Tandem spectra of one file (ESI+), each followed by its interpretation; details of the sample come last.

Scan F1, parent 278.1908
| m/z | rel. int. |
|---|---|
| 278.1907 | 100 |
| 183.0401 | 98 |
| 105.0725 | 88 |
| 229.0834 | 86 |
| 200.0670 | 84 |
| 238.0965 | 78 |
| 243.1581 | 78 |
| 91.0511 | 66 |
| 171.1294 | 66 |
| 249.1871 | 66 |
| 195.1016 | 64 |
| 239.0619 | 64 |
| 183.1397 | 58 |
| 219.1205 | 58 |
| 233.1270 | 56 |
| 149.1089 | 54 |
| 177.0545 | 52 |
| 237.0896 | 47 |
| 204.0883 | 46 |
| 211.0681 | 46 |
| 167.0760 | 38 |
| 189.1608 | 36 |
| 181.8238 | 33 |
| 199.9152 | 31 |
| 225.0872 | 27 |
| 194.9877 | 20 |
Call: Tentative composition C20H24N+. A better scan would help confirm this. Some main peaks are unassigned, so the spectrum may be mixed. Observed at 3.5 min.

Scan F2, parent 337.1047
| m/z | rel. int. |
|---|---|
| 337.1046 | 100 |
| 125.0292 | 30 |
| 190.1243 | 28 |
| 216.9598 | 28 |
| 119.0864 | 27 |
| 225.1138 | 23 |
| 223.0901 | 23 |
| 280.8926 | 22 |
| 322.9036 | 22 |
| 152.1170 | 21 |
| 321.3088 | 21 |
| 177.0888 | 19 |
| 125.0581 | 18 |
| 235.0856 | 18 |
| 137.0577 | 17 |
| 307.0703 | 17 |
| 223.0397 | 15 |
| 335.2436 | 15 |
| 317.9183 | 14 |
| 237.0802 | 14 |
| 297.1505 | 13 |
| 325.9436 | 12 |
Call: Tentative composition C18H18NaO5+. This ion alone may not settle the call. Some main peaks are unassigned, so the spectrum may be mixed. Observed at 1.6 min.

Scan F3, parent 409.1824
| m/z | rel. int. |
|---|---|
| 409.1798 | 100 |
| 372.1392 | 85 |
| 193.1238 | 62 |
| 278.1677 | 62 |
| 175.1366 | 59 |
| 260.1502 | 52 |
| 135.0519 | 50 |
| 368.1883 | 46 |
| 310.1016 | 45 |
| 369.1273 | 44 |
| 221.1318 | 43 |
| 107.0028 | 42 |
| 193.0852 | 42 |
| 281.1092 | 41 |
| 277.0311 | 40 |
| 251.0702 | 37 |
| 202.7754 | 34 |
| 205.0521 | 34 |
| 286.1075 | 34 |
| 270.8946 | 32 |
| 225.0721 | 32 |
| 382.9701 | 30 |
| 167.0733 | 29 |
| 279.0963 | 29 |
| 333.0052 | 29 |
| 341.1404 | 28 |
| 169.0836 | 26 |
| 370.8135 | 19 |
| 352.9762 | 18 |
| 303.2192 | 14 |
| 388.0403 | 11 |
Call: Tentative composition C19H30NaO8+. This ion alone may not settle the call. Some main peaks are unassigned, so the spectrum may be mixed. Observed at 2.5 min.

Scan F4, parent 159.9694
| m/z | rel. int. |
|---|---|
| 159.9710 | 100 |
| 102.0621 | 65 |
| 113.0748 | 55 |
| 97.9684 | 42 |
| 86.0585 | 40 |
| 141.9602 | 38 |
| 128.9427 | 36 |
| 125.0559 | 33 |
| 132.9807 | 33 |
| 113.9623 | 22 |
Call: Tentative composition C4H2NO4S+. This spectrum alone may not be enough to confirm it. Some main peaks are unassigned, so the spectrum may be mixed. Observed at 2.0 min.

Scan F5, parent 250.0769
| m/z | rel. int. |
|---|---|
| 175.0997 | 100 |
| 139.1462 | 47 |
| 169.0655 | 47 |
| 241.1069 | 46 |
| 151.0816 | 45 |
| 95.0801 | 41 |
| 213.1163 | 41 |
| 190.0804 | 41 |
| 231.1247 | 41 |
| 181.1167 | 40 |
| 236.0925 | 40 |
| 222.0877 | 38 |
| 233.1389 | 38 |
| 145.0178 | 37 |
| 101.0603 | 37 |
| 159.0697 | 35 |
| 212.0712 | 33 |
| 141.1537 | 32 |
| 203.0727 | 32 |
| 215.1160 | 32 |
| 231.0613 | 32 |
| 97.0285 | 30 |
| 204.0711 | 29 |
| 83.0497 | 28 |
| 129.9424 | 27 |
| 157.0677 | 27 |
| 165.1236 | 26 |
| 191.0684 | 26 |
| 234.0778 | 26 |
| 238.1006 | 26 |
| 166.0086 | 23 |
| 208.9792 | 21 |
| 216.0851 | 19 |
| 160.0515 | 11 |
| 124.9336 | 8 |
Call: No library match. No formula scored well. Losses from the precursor: CH2O2 to 204.0711. By mass alone: 101.0603 C5H9O2+, 83.0497 C5H7O+. Observed at 2.7 min.

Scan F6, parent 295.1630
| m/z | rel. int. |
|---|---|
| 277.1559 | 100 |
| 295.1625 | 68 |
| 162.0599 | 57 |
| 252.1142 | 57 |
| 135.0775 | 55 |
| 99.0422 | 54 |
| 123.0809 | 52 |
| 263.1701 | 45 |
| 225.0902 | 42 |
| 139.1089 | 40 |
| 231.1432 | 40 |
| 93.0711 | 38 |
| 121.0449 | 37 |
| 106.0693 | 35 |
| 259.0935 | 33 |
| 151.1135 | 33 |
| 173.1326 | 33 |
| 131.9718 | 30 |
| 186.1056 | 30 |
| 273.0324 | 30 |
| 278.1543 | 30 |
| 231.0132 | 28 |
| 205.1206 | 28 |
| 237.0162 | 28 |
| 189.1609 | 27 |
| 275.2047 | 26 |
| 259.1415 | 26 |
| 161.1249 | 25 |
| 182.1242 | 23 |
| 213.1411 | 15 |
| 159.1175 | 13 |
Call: Tentative composition C15H23N2O4+. A better scan would help confirm this. Some main peaks are unassigned, so the spectrum may be mixed. Observed at 3.5 min.

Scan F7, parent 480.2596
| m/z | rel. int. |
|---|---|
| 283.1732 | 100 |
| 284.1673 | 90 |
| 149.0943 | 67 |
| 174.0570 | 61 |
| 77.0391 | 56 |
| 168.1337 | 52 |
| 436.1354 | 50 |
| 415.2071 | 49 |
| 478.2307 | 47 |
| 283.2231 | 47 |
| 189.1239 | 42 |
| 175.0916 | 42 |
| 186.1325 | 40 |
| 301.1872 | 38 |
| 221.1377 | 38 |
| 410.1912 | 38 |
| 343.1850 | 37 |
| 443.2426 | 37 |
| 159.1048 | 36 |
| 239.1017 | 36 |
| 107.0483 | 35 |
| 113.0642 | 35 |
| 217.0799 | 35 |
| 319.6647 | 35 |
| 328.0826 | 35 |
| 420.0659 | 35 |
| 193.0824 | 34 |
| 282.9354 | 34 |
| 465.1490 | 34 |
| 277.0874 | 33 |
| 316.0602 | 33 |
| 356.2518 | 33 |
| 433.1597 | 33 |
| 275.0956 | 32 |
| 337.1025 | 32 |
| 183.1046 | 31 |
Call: Tentative composition C25H38NO8+. Some main peaks are unassigned, so the spectrum may be mixed. Observed at 3.8 min.

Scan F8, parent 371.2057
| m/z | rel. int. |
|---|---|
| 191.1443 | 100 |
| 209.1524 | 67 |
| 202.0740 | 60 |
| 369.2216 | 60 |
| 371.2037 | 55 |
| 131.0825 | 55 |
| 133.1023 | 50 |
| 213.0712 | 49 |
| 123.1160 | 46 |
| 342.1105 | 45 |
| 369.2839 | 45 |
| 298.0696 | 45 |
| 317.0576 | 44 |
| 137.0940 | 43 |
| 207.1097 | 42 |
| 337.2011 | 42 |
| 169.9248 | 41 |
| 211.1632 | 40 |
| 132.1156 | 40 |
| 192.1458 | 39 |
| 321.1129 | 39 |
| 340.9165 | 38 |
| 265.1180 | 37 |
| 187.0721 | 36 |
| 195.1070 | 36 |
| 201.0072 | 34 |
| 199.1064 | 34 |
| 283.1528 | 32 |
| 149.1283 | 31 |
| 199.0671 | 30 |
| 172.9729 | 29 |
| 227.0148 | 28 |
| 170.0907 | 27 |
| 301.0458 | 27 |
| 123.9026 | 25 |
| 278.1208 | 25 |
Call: Tentative composition C19H31O7+. Some main peaks are unassigned, so the spectrum may be mixed. Observed at 3.0 min.

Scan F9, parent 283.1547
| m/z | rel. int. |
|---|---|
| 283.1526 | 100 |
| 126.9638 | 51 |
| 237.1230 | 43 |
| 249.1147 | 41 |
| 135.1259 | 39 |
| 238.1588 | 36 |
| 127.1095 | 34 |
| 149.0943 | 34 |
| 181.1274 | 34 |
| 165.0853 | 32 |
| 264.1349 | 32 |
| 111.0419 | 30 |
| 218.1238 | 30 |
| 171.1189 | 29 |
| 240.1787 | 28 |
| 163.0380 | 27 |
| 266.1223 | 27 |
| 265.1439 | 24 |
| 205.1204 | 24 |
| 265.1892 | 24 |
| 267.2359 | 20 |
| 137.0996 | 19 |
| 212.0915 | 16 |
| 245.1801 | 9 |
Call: Ion formula C15H23O5+; adduct and structure open. A better scan would help confirm this. Some main peaks are unassigned, so the spectrum may be mixed. Observed at 3.3 min.

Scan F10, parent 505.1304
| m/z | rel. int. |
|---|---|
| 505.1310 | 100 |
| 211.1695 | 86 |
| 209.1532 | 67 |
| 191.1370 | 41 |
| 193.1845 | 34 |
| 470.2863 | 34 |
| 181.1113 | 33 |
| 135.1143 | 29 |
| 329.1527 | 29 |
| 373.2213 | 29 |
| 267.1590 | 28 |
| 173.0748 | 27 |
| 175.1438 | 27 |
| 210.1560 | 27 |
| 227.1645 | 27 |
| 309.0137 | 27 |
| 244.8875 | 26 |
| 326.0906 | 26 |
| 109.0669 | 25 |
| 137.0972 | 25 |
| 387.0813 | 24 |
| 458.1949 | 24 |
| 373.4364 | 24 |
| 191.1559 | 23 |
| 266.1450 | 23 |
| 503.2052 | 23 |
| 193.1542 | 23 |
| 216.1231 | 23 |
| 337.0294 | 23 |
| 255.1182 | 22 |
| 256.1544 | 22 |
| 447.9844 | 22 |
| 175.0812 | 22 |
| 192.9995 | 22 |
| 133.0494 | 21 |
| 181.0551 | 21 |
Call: Tentative composition C22H26NaO12+. A better scan would help confirm this. Observed at 3.0 min.

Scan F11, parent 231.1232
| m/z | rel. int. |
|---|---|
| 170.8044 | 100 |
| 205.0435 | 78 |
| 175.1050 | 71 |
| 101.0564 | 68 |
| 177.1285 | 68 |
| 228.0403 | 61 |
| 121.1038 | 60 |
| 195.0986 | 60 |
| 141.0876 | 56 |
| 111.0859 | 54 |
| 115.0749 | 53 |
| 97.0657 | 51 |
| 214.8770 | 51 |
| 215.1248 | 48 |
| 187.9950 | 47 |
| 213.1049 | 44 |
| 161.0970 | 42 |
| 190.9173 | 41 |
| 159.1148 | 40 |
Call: Tentative composition C11H19O5+. A better scan would help confirm this. Some main peaks are unassigned, so the spectrum may be mixed. Observed at 2.7 min.

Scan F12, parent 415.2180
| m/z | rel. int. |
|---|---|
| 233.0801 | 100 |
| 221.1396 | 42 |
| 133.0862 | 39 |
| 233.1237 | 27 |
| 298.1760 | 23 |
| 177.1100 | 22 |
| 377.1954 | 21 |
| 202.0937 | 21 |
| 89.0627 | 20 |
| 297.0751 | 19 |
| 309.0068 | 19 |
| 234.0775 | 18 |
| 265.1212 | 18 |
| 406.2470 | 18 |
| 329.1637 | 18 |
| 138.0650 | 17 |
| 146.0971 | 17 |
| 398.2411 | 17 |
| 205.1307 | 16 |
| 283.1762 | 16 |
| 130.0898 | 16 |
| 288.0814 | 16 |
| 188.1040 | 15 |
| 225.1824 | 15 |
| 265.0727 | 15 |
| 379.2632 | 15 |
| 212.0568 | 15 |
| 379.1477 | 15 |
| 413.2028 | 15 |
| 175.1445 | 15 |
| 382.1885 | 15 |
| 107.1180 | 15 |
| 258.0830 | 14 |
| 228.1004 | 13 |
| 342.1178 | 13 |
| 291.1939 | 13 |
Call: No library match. No formula scored well. Losses from the precursor: C5H8O4 to 283.1762. By mass alone: 146.0971 C10H12N+. Observed at 3.3 min.

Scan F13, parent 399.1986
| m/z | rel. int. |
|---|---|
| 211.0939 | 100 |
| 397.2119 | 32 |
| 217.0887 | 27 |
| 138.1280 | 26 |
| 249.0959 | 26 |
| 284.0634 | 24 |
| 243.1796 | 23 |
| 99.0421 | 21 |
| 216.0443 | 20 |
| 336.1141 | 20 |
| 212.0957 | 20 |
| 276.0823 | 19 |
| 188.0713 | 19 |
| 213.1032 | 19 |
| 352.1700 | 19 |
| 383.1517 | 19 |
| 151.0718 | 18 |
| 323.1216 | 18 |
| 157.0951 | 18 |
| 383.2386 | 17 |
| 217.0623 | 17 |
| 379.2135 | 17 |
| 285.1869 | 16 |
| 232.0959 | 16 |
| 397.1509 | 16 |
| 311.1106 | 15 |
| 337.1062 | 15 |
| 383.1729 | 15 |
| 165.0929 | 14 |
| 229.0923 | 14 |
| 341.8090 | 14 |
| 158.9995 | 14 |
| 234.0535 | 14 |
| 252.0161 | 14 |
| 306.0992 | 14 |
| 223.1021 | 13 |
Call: Ion formula C18H32NaO8+; adduct and structure open. This ion alone may not settle the call. Some main peaks are unassigned, so the spectrum may be mixed. Observed at 3.2 min.

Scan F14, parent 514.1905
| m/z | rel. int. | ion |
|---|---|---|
| 181.0528 | 100 | C12H7NO+• |
| 137.0621 | 36 |  |
| 343.1031 | 31 | C15H19O9+ |
| 311.0861 | 30 |  |
| 243.1083 | 29 | C8H19O8+ |
| 512.6781 | 27 |  |
| 149.0992 | 27 |  |
| 211.0997 | 27 | C14H13NO+• |
| 292.0869 | 26 | C7H18NO11+ |
| 285.1332 | 25 | C14H21O6+ |
| 356.1318 | 25 | C16H22NO8+ |
| 224.1039 | 25 | C12H16O4+• |
| 254.1508 | 25 | C14H22O4+• |
| 268.1519 | 24 |  |
| 109.1148 | 23 |  |
| 182.1482 | 22 |  |
| 287.1037 | 22 |  |
| 298.1245 | 21 |  |
| 158.1259 | 21 |  |
| 495.2737 | 21 |  |
| 179.1077 | 20 | C11H15O2+ |
| 339.0837 | 19 |  |
| 341.1918 | 19 |  |
| 424.0929 | 19 |  |
| 140.0482 | 18 |  |
| 199.0633 | 18 | C12H9NO2+• |
| 267.1598 | 18 | C15H23O4+ |
| 110.0366 | 17 | C6H6O2+• |
| 467.8669 | 17 |  |
| 93.0346 | 17 | C6H5O+ |
| 253.1377 | 17 |  |
| 139.1767 | 16 |  |
| 187.0612 | 16 | C8H11O5+ |
| 425.1170 | 15 |  |
| 283.1628 | 15 |  |
| 511.2657 | 15 |  |
Call: Tentative composition C23H32NO12+. (p = 0.62). Observed at 3.0 min.

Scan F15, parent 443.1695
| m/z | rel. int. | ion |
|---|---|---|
| 233.0792 | 100 |  |
| 235.0887 | 15 |  |
| 234.0810 | 14 |  |
| 245.1583 | 9 |  |
| 269.0752 | 9 |  |
| 234.1185 | 8 |  |
| 162.0648 | 8 |  |
| 397.1390 | 8 |  |
| 147.9725 | 7 |  |
| 189.0213 | 7 |  |
| 337.0587 | 7 |  |
| 172.9885 | 7 |  |
| 209.1258 | 6 |  |
| 301.1286 | 6 | C14H21O7+ |
| 399.1143 | 6 |  |
| 326.1518 | 6 |  |
| 215.0024 | 6 |  |
| 245.0805 | 6 | C14H13O4+ |
| 407.1971 | 6 |  |
| 429.2668 | 6 |  |
| 261.1099 | 5 |  |
| 263.0569 | 5 |  |
| 375.2135 | 5 |  |
| 382.2429 | 5 |  |
| 391.1637 | 5 |  |
| 441.2117 | 5 |  |
| 112.0771 | 5 |  |
| 207.0982 | 5 | C10H16NaO3+ |
| 128.1516 | 5 |  |
| 231.0945 | 5 |  |
| 275.0956 | 5 |  |
| 383.1374 | 5 |  |
| 441.0731 | 5 |  |
| 291.0379 | 4 |  |
| 207.0639 | 4 |  |
| 433.0355 | 4 |  |
Call: Tentative composition C22H28NaO8+. A better scan would help confirm this. (p = 0.69). Observed at 3.3 min.

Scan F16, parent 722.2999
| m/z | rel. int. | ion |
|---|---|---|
| 181.0502 | 100 | C9H9O4+ |
| 343.1059 | 79 | C18H17NO6+• |
| 199.0623 | 44 | C12H9NO2+• |
| 183.0588 | 35 |  |
| 496.5352 | 33 |  |
| 393.1871 | 33 | C28H25O2+ |
| 673.2363 | 32 |  |
| 294.1254 | 31 |  |
| 663.1882 | 30 |  |
| 325.1186 | 29 |  |
| 545.5105 | 28 |  |
| 651.2374 | 28 |  |
| 351.1298 | 28 | C14H23O10+ |
| 378.1264 | 28 |  |
| 597.1628 | 28 |  |
| 463.1659 | 27 | C16H31O15+ |
| 486.1799 | 26 | C18H32NO14+ |
| 366.2073 | 25 | C23H28NO3+ |
| 519.1666 | 25 | C22H31O14+ |
| 182.0532 | 25 |  |
| 294.0538 | 25 |  |
| 151.0742 | 23 | C9H11O2+ |
| 296.1096 | 23 |  |
| 346.1670 | 23 | C19H24NO5+ |
| 407.2400 | 23 | C23H35O6+ |
| 429.1432 | 22 | C22H23NO8+• |
| 475.1750 | 22 |  |
| 339.0580 | 22 |  |
| 344.1059 | 22 | C25H14NO+ |
| 459.2552 | 21 |  |
| 477.4962 | 21 |  |
| 89.0570 | 21 |  |
| 246.8795 | 21 |  |
| 341.0596 | 21 |  |
| 358.0626 | 21 |  |
| 369.2188 | 21 | C27H29O+ |
Call: Tentative composition C35H48NO15+. This ion alone may not settle the call. (p = 0.68). Observed at 3.6 min.

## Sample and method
Species named by the depositors: Homo sapiens
MS platform: maXis
Preparation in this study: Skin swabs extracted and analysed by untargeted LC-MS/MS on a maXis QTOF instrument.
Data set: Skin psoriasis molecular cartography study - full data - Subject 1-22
